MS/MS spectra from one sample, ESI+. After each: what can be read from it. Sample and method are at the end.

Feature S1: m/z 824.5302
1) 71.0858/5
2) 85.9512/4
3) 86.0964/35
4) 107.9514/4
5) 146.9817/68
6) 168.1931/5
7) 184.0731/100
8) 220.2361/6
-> Small ions: 86.0964 C5H12N+, 71.0858 C5H11+. No confident formula. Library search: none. Eluted at 8.8 min.

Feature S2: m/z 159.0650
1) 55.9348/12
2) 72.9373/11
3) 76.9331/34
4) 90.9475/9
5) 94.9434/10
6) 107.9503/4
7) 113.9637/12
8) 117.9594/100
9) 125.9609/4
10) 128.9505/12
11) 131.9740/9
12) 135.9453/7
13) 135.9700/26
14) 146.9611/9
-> Ion C7H11O4+, likely [M+H]+ of C7H10O4; structure open. Some main peaks are unassigned, so the spectrum may be mixed. Eluted at 12.0 min.

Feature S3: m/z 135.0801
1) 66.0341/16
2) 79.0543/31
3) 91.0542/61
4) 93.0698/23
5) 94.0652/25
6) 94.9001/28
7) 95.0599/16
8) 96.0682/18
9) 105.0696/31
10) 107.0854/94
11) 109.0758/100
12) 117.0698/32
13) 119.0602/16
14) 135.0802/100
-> Composition C9H11O+; not identified further. Eluted at 8.6 min.

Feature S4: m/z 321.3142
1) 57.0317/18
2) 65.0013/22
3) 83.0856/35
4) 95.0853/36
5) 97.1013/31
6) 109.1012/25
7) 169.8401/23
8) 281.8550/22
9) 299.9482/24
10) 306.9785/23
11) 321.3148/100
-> Ion C22H41O+, likely [M+H]+ of C22H40O; structure open. Eluted at 8.3 min.

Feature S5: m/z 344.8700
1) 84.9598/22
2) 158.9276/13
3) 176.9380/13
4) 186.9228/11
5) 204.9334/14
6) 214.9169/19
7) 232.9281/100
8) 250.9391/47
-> Reads as inorganic or metal-containing ion. Eluted at 12.0 min.

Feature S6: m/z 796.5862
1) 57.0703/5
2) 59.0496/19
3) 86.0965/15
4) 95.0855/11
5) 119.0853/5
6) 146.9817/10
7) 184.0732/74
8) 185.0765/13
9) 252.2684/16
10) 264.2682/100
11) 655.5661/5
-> Tentative composition C45H83NO8P+. Eluted at 9.0 min.
Assigned peaks: 655.5661 = C43H75O4+; 264.2682 = C18H34N+; 252.2684 = C17H34N+; 184.0732 = C5H15NO4P+; 119.0853 = C9H11+; 95.0855 = C7H11+; 86.0965 = C5H12N+; 59.0496 = C3H7O+; 57.0703 = C4H9+

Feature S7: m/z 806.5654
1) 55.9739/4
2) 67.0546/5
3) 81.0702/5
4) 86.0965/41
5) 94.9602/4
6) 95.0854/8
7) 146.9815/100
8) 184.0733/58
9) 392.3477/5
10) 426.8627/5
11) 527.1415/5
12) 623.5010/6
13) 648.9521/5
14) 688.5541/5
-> Tentative composition C44H82NNaO8P+. Likely class: Glycerophospholipids. Eluted at 8.2 min.
Assigned peaks: 146.9815 = C2H5NaO4P+; 95.0854 = C7H11+; 86.0965 = C5H12N+; 81.0702 = C6H9+; 67.0546 = C5H7+

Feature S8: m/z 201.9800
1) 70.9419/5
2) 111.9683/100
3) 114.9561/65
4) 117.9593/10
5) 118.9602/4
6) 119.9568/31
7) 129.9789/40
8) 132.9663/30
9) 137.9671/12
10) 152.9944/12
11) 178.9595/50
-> Reads as inorganic or metal-containing ion. Eluted at 11.9 min.

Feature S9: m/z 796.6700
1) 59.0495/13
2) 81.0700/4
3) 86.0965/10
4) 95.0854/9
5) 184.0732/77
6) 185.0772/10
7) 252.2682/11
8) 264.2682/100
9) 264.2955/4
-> Small ions: 95.0854 C7H11+, 86.0965 C5H12N+, 59.0495 C3H7O+. No confident formula. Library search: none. Eluted at 9.1 min.

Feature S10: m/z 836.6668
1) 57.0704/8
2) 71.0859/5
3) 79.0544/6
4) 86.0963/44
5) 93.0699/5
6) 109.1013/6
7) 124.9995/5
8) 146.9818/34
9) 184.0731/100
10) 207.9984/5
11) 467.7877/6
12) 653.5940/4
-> Small ions: 109.1013 C8H13+, 86.0963 C5H12N+, 79.0544 C6H7+, 71.0859 C5H11+, 57.0704 C4H9+. No confident formula. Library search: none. Eluted at 8.9 min.

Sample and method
Source: Mus musculus
Instrument: Q Exactive
Study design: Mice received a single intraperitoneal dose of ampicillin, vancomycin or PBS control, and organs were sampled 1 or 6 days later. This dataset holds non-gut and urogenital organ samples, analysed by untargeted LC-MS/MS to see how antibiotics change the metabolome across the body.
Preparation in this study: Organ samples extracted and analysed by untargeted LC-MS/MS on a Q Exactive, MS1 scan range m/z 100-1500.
Run details: sex: female; material: lung
Study: ABX 3D Mouse Plates 22-28
Keywords: 3DMouse
